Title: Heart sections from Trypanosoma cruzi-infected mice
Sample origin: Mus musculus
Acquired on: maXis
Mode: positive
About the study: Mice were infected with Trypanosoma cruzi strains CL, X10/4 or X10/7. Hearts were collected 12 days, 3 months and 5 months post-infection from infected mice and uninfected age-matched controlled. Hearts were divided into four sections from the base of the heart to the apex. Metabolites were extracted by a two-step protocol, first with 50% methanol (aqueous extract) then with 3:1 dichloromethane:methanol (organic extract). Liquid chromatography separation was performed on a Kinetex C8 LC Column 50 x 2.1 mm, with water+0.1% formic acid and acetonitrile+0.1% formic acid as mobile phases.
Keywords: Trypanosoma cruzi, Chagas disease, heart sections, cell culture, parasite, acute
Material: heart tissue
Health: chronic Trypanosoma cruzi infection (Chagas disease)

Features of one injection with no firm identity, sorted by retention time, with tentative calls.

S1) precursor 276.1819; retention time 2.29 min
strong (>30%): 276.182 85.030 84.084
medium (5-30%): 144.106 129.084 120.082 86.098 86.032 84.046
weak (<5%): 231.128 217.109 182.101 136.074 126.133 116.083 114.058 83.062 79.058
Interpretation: Best ion formula, uncertain: C13H26NO5+.
Peaks: m/z 85.030 C4H5O2+; m/z 86.098 C5H12N+; m/z 120.082 C8H10N+; m/z 136.074 C8H10NO+; m/z 217.109 C10H17O5+ (C3H9N lost); m/z 276.182 C13H26NO5+ (precursor)

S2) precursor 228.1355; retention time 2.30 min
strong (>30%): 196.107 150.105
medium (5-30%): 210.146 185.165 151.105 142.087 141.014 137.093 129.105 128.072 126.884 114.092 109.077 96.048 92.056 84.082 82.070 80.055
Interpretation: Best ion formula, uncertain: C10H18N3O3+. A better scan would help confirm this.

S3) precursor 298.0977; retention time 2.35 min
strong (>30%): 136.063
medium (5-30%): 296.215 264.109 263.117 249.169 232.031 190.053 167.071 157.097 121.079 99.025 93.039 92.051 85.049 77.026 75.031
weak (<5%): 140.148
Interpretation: [M+H]+ of C11H15N5O3S; probably 5'-methylthioadenosine, CSCC1OC(n2cnc3c(N)ncnc32)C(O)C1O or a near isomer. A better scan would help confirm this.
Peaks: m/z 92.051 C3H10NS+; m/z 99.025 C5H7S+; m/z 136.063 C5H6N5+; m/z 157.097 C7H13N2O2+; m/z 190.053 C7H12NO3S+; m/z 264.109 C11H14N5O3+ (H2S lost)
Chance of each structure for C11H15N5O3S [M+H]+: 5'-methylthioadenosine, CSCC1OC(n2cnc3c(N)ncnc32)C(O)C1O 0.43; not listed 0.57

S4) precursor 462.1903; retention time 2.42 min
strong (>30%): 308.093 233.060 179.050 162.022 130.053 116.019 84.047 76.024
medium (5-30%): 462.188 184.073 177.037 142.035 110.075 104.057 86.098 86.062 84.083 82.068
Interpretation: Best ion formula, uncertain: C19H32N3O8S+. Likely class: Carboxylic acids and derivatives.
Peaks: m/z 86.098 C5H12N+; m/z 142.035 C2H8NO6+; m/z 162.022 C5H8NO3S+; m/z 177.037 C10H9OS+; m/z 184.073 C7H10N3O3+; m/z 308.093 C10H18N3O6S+; m/z 462.188 C19H32N3O8S+ (precursor)

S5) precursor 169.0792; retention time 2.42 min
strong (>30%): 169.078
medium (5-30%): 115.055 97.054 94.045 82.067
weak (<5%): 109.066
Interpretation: Small ions: 82.067 C5H8N+. No confident formula. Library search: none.

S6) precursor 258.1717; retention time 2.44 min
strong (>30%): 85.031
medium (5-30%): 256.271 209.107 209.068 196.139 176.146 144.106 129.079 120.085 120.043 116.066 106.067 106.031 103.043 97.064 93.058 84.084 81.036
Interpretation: Best ion formula, uncertain: C13H24NO4+. A better scan would help confirm this. Much of the strong signal is not assigned to this ion.

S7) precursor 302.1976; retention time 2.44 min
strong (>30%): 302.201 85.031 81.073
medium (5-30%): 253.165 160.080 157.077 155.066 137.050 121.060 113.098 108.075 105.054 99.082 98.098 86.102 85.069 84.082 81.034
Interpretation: Composition C15H28NO5+; not identified further. A better scan would help confirm this. Much of the strong signal is not assigned to this ion.

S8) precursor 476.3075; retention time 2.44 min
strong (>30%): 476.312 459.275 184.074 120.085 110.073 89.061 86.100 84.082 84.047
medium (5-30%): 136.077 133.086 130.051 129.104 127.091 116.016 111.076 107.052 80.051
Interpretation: Small ions: 129.104 C6H13N2O+, 89.061 C4H9O2+, 84.082 C5H10N+, 80.051 C5H6N+. No confident formula. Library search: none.

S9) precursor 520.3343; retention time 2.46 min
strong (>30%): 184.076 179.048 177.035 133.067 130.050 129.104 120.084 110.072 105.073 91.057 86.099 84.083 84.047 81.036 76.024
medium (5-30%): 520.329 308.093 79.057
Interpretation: Small ions: 129.104 C6H13N2O+. No confident formula. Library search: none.

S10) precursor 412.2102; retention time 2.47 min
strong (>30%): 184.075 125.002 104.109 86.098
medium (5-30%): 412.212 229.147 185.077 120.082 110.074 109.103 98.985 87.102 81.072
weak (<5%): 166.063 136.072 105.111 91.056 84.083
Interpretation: Likely formula C17H34NO8P ([M+H]+, ion C17H35NO8P+).
Peaks: m/z 98.985 H4O4P+; m/z 109.103 C8H13+; m/z 120.082 C8H10N+; m/z 166.063 C5H13NO3P+; m/z 412.212 C17H35NO8P+ (precursor)

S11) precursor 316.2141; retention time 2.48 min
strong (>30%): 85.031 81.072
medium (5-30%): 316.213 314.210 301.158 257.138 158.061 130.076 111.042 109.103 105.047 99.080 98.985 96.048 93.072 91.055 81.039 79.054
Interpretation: Small ions: 109.103 C8H13+. No confident formula. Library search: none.

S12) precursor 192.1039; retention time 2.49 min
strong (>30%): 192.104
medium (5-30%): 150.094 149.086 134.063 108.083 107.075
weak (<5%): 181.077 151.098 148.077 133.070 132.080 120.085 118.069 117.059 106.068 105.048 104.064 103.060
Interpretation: Composition C11H14NO2+; not identified further. A better scan would help confirm this.

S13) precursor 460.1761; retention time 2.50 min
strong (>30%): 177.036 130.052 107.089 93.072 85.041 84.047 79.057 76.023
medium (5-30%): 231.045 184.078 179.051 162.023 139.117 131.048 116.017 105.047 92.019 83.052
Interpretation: Best ion formula, uncertain: C19H30N3O8S+.

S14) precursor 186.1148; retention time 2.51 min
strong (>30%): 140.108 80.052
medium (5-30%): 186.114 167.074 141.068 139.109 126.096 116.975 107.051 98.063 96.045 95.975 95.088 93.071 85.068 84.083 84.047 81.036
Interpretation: Mass differences fit CH2O2 to 140.108. Small ions: 93.071 C7H9+. No confident formula. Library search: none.

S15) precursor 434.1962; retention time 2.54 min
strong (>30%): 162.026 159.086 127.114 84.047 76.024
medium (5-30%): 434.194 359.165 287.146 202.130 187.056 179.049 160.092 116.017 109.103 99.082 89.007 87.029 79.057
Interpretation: Composition C18H32N3O7S+; not identified further. A better scan would help confirm this.

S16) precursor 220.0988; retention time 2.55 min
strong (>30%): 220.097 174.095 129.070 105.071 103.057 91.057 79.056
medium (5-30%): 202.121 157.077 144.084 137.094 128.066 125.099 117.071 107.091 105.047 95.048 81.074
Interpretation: Composition C12H14NO3+; not identified further. A better scan would help confirm this. Much of the strong signal is not assigned to this ion.

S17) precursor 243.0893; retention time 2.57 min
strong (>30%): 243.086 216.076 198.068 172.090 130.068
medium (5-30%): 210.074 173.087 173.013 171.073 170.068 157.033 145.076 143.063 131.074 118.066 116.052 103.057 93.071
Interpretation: Composition C12H11N4O2+; not identified further. Much of the strong signal is not assigned to this ion.

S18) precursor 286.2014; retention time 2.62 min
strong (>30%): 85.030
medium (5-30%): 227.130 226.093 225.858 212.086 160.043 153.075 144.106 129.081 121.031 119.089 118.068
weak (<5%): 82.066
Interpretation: Best ion formula, uncertain: C15H28NO4+. A better scan would help confirm this.
Peaks: m/z 82.066 C5H8N+; m/z 85.030 C4H5O2+; m/z 227.130 C12H19O4+ (C3H9N lost)

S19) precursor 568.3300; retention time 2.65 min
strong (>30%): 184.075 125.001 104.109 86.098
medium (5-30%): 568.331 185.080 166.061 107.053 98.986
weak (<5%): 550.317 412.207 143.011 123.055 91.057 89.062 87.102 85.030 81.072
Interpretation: A weak lead: PC 18:1;O2, C26H50NO10P, [M+H]+.
Peaks: m/z 85.030 C4H5O2+; m/z 98.986 H4O4P+; m/z 125.001 C2H6O4P+; m/z 184.075 C12H10NO+; m/z 568.331 C26H51NO10P+ (precursor)

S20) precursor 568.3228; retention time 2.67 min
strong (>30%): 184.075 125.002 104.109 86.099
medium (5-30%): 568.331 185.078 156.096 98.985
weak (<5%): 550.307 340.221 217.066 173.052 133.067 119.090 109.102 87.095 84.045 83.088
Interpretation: A weak lead: PC 18:1;O2, C26H50NO10P, [M+H]+. A better scan would help confirm this.
Peaks: m/z 98.985 H4O4P+; m/z 133.067 C9H9O+; m/z 568.331 C26H51NO10P+ (precursor)

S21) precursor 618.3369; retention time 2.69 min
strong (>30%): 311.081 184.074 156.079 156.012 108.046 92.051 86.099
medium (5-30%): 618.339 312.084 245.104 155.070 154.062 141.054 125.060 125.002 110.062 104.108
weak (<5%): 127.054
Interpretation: A weak lead: PC 22:4;O2, C30H52NO10P, [M+H]+.
Peaks: m/z 92.051 C6H6N+; m/z 104.108 C5H14NO+; m/z 110.062 C6H8NO+; m/z 125.002 C2H6O4P+; m/z 125.060 C7H9O2+; m/z 141.054 C7H9O3+; m/z 154.062 C4H13NO3P+; m/z 155.070 C8H11O3+; m/z 156.079 C4H15NO3P+; m/z 245.104 C11H17O6+; m/z 311.081 C18H16O3P+; m/z 618.339 C30H53NO10P+ (precursor)

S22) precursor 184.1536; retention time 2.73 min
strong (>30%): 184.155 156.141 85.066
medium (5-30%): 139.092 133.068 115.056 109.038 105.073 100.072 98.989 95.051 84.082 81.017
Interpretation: Reads as inorganic or metal-containing ion. A better scan would help confirm this.

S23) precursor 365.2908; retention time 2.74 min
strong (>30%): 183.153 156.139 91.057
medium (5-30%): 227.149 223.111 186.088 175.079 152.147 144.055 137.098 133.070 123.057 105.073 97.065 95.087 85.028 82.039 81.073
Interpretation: Composition C20H37N4O2+; not identified further. A better scan would help confirm this. Much of the strong signal is not assigned to this ion.

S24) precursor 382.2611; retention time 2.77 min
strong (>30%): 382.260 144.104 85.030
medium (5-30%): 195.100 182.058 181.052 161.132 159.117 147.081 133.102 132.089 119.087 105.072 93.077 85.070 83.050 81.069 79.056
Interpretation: Best ion formula, uncertain: C21H36NO5+. A better scan would help confirm this.

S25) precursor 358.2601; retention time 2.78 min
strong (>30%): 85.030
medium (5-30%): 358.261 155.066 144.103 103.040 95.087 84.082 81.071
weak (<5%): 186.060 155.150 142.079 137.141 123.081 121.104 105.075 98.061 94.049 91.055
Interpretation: Composition C19H36NO5+; not identified further. Much of the strong signal is not assigned to this ion.
